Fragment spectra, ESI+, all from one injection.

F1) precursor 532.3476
peak(83.086, 5) C6H11+
peak(85.101, 17) C6H13+
peak(89.060, 100) C4H9O2+
peak(97.101, 7) C7H13+
peak(125.096, 9)
peak(133.086, 53) C6H13O3+
peak(177.112, 6) C8H17O4+
peak(217.143, 5) C11H21O4+
peak(227.127, 5) C12H19O4+
peak(239.148, 19) C10H23O6+
peak(273.170, 5) C14H25O5+
peak(435.367, 76) C24H51O6+ (H3NO3S lost)
peak(497.344, 9)
Identity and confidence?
C24H54NO9S+; most likely C24H50O9S as [M+NH4]+. No structure assigned. A better scan would help confirm this. Confidence 0.72. tR 412 s.
Structure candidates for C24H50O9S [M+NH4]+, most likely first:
- CCCCCCCCCCCCCCOCCOCCOCCOCCOCCOS(=O)(=O)O 0.41
- not listed 0.59

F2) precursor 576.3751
peak(85.101, 17) C6H13+
peak(89.060, 100) C4H9O2+
peak(97.101, 6) C7H13+
peak(133.086, 46) C6H13O3+
peak(177.112, 14) C8H17O4+
peak(283.174, 11) C12H27O7+
peak(285.278, 6) C18H37O2+
peak(479.394, 60) C26H55O7+ (H3NO3S lost)
peak(496.422, 5)
What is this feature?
Tentatively CCCCCCCCCCCCCCOCCOCCOCCOCCOCCOCCOS(=O)(=O)O or a related isomer (C26H54O10S, [M+NH4]+). Class: Organic sulfuric acids and derivatives. Confidence 0.52. tR 415 s.
Structure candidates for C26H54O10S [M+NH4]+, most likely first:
- CCCCCCCCCCCCCCOCCOCCOCCOCCOCCOCCOS(=O)(=O)O 0.52
- not listed 0.48

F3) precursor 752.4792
peak(83.086, 6) C6H11+
peak(85.101, 13) C6H13+
peak(87.044, 11) C4H7O2+
peak(89.060, 100) C4H9O2+
peak(107.085, 9) C8H11+
peak(117.091, 9) C6H13O2+
peak(133.086, 41) C6H13O3+
peak(160.832, 7)
peak(177.112, 15) C8H17O4+
peak(327.672, 6)
peak(329.304, 6) C20H41O3+
peak(344.147, 6) C23H22NS+
peak(552.397, 6)
peak(576.375, 7)
peak(655.499, 18) C34H71O11+ (H3NO3S lost)
peak(672.526, 22)
peak(693.747, 8)
Best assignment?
Tentatively CCCCCCCCCCCCCCOCCOCCOCCOCCOCCOCCOCCOCCOCCOCCOS(=O)(=O)O or a related isomer (C34H70O14S, [M+NH4]+). Confidence 0.55. tR 420 s.
Structure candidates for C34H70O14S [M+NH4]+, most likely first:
- CCCCCCCCCCCCCCOCCOCCOCCOCCOCCOCCOCCOCCOCCOCCOS(=O)(=O)O 0.55
- not listed 0.45

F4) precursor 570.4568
peak(85.101, 17) C6H13+
peak(87.044, 5) C4H7O2+
peak(89.060, 100) C4H9O2+
peak(117.091, 4) C6H13O2+
peak(133.086, 38) C6H13O3+
peak(177.112, 11) C8H17O4+
peak(271.262, 5) C17H35O2+
peak(371.227, 5) C16H35O9+
peak(553.430, 9) C29H61O9+ (NH3 lost)
Annotation?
C29H64NO9+; most likely C29H60O9 as [M+NH4]+. No structure assigned. Class: Organooxygen compounds. Confidence 0.98. tR 414 s.
Structure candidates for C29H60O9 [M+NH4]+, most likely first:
- CCCCCCCCCCCCCOCCOCCOCCOCCOCCOCCOCCOCCO 0.24
- CCCCCCCCCCCCOCCOCCOCCOCCOCCOCCOCCOCCOC 0.04
- CC(C)CCCCCCCCCCOCCOCCOCCOCCOCCOCCOCCOCCO 0.03
- not listed 0.69

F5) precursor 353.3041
peak(79.054, 14) C6H7+
peak(81.070, 64) C6H9+
peak(83.086, 30) C6H11+
peak(93.070, 24) C7H9+
peak(95.085, 71) C7H11+
peak(97.065, 8) C6H9O+
peak(97.101, 17) C7H13+
peak(105.070, 8) C8H9+
peak(107.085, 20) C8H11+
peak(109.101, 46) C8H13+
peak(111.117, 9) C8H15+
peak(119.086, 7) C9H11+
peak(121.101, 27) C9H13+
peak(123.116, 24) C9H15+
peak(133.101, 10) C10H13+
peak(135.116, 30) C10H15+
peak(137.133, 8) C10H17+
peak(145.101, 9) C11H13+
peak(149.132, 15) C11H17+
peak(161.132, 10) C12H17+
peak(163.148, 7) C12H19+
peak(261.258, 8) C19H33+ (C3H8O3 lost)
peak(271.241, 9) C20H31+ (C2H10O3 lost)
peak(289.252, 42) C20H33O+ (C2H8O2 lost)
peak(307.192, 7)
peak(307.227, 10)
peak(307.262, 100) C20H35O2+ (C2H6O lost)
peak(353.304, 12) C22H41O3+ precursor
Annotation?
A weak lead: FA 20:2;O ethyl ester, C22H40O3, [M+H]+. Confidence 0.75. tR 419 s.

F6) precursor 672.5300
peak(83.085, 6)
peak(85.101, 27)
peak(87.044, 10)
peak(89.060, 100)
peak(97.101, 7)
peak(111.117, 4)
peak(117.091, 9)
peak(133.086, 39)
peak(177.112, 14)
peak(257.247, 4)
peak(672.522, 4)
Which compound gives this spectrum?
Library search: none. Formula: undetermined. Small ions: 133.086 C6H13O3+, 117.091 C6H13O2+, 97.101 C7H13+, 89.060 C4H9O2+, 87.044 C4H7O2+, 85.101 C6H13+, 83.085 C6H11+. Possible markers: 133.086 (polyethylene glycol unit), 89.060 (polyethylene glycol unit). tR 418 s.

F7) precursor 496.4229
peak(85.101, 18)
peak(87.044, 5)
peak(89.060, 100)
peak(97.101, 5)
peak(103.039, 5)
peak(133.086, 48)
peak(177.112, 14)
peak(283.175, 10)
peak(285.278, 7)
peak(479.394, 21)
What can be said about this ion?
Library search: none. Formula: undetermined. Small ions: 133.086 C6H13O3+, 89.060 C4H9O2+, 85.101 C6H13+. Possible markers: 133.086 (polyethylene glycol unit), 89.060 (polyethylene glycol unit). tR 415 s.

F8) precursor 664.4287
peak(83.085, 5) C6H11+
peak(85.101, 18) C6H13+
peak(87.044, 5) C4H7O2+
peak(89.060, 100) C4H9O2+
peak(97.101, 4) C7H13+
peak(99.117, 5) C7H15+
peak(111.116, 5) C8H15+
peak(133.086, 56) C6H13O3+
peak(177.111, 17) C8H17O4+
peak(221.138, 4) C10H21O5+
peak(329.305, 4) C20H41O3+
peak(371.227, 6) C16H35O9+
peak(567.445, 38) C30H63O9+ (H3NO3S lost)
peak(584.473, 17)
peak(664.434, 6) C30H66NO12S+ precursor
Annotation?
Tentatively CCCCCCCCCCCCCCOCCOCCOCCOCCOCCOCCOCCOCCOS(=O)(=O)O or a related isomer (C30H62O12S, [M+NH4]+). Class: Organic sulfuric acids and derivatives. Confidence 0.70. tR 418 s.
Structure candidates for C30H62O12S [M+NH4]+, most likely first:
- CCCCCCCCCCCCCCOCCOCCOCCOCCOCCOCCOCCOCCOS(=O)(=O)O 0.70
- not listed 0.30

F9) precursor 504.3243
peak(263.046, 31) C13H12O4P+
peak(319.109, 69) C17H20O4P+
peak(375.171, 100) C21H28O4P+
peak(431.234, 30) C25H36O4P+ (C4H11N lost)
peak(487.296, 19) C29H44O4P+ (NH3 lost)
Annotation?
Tentatively CC(C)(C)c1cc2c(c(C(C)(C)C)c1)OP(=O)(O)Oc1c(cc(C(C)(C)C)cc1C(C)(C)C)C2 (C29H43O4P, [M+NH4]+). Confidence 0.63. tR 413 s.
Structure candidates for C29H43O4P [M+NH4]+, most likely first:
- CC(C)(C)c1cc2c(c(C(C)(C)C)c1)OP(=O)(O)Oc1c(cc(C(C)(C)C)cc1C(C)(C)C)C2 0.63
- not listed 0.37

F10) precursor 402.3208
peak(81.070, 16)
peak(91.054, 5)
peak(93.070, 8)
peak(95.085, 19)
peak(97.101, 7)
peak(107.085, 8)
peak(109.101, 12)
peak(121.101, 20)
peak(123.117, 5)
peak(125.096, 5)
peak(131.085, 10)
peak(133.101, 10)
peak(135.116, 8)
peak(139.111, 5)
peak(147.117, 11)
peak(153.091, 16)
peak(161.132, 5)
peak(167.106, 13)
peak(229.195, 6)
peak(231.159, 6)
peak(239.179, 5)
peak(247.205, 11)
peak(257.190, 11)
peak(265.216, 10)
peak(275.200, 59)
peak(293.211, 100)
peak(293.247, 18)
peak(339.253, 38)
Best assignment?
C22H44NO5+; most likely C22H40O5 as [M+NH4]+. No structure assigned. Some main peaks are unassigned, so the spectrum may be mixed. tR 420 s.

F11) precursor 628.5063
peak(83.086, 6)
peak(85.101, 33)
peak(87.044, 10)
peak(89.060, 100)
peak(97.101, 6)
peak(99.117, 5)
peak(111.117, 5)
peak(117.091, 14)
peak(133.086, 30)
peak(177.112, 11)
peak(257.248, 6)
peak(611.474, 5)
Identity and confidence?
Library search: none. Formula: undetermined. Small ions: 133.086 C6H13O3+, 117.091 C6H13O2+, 97.101 C7H13+, 89.060 C4H9O2+, 87.044 C4H7O2+, 85.101 C6H13+, 83.086 C6H11+. Possible markers: 133.086 (polyethylene glycol unit), 89.060 (polyethylene glycol unit). tR 420 s.

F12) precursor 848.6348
peak(85.101, 15) C6H13+
peak(87.044, 16) C4H7O2+
peak(89.060, 100) C4H9O2+
peak(97.101, 7) C7H13+
peak(117.091, 10) C6H13O2+
peak(133.086, 52) C6H13O3+
peak(177.112, 16) C8H17O4+
peak(218.823, 4)
peak(238.736, 5)
peak(250.748, 5)
peak(273.034, 5)
peak(314.248, 6) C21H32NO+
Which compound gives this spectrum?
C42H90NO15+; most likely C42H86O15 as [M+NH4]+. No structure assigned. Class: Organooxygen compounds. Confidence 0.79. tR 424 s.
Structure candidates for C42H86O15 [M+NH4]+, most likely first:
- CCCCCCCCCCCCCCOCCOCCOCCOCCOCCOCCOCCOCCOCCOCCOCCOCCOCCOCCO 0.47
- not listed 0.53

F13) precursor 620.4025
peak(83.086, 5) C6H11+
peak(85.101, 20) C6H13+
peak(87.044, 4) C4H7O2+
peak(89.060, 100) C4H9O2+
peak(97.101, 8) C7H13+
peak(133.086, 48) C6H13O3+
peak(177.112, 9) C8H17O4+
peak(523.421, 32) C28H59O8+ (H3NO3S lost)
peak(540.443, 9)
Identity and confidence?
[M+NH4]+ of C28H58O11S; probably CCCCCCCCCCCCCCOCCOCCOCCOCCOCCOCCOCCOS(=O)(=O)O or a near isomer. Class: Organic sulfuric acids and derivatives. Confidence 0.72. tR 417 s.
Structure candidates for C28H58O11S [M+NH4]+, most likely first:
- CCCCCCCCCCCCCCOCCOCCOCCOCCOCCOCCOCCOS(=O)(=O)O 0.72
- not listed 0.28

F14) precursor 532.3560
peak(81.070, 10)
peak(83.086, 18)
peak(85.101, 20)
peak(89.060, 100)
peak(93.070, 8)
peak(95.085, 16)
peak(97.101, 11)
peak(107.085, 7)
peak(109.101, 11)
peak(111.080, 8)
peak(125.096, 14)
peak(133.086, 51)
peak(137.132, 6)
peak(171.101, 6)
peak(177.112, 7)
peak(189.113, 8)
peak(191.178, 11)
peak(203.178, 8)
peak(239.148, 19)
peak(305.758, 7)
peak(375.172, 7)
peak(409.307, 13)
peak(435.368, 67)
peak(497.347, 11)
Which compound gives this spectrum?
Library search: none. Formula: undetermined. Small ions: 171.101 C9H15O3+, 137.132 C10H17+, 133.086 C6H13O3+, 109.101 C8H13+, 107.085 C8H11+, 97.101 C7H13+, 95.085 C7H11+, 93.070 C7H9+, 89.060 C4H9O2+, 85.101 C6H13+, 83.086 C6H11+, 81.070 C6H9+. Possible markers: 133.086 (polyethylene glycol unit), 89.060 (polyethylene glycol unit). tR 414 s.

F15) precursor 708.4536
peak(83.085, 5) C6H11+
peak(85.101, 21) C6H13+
peak(87.044, 10) C4H7O2+
peak(89.060, 100) C4H9O2+
peak(97.101, 5) C7H13+
peak(117.090, 6) C6H13O2+
peak(133.086, 55) C6H13O3+
peak(177.112, 19) C8H17O4+
peak(183.795, 4)
peak(285.279, 8) C18H37O2+
peak(288.758, 4)
peak(329.304, 6) C20H41O3+
peak(339.387, 4)
peak(611.474, 28) C32H67O10+ (H3NO3S lost)
peak(628.499, 29)
peak(631.033, 4)
peak(708.458, 9) C32H70NO13S+ precursor
What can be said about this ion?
Tentatively CCCCCCCCCCCCCCOCCOCCOCCOCCOCCOCCOCCOCCOCCOS(=O)(=O)O or a related isomer (C32H66O13S, [M+NH4]+). Class: Organic sulfuric acids and derivatives. Confidence 0.58. tR 419 s.
Structure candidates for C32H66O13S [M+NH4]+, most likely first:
- CCCCCCCCCCCCCCOCCOCCOCCOCCOCCOCCOCCOCCOCCOS(=O)(=O)O 0.58
- not listed 0.42

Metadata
Organism listed for the study: Homo sapiens
Mass spectrometer: Q Exactive
Preparation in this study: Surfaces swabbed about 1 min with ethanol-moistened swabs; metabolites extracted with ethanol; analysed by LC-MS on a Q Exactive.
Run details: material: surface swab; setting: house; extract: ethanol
Dataset: Homechem LCMS data
Accession: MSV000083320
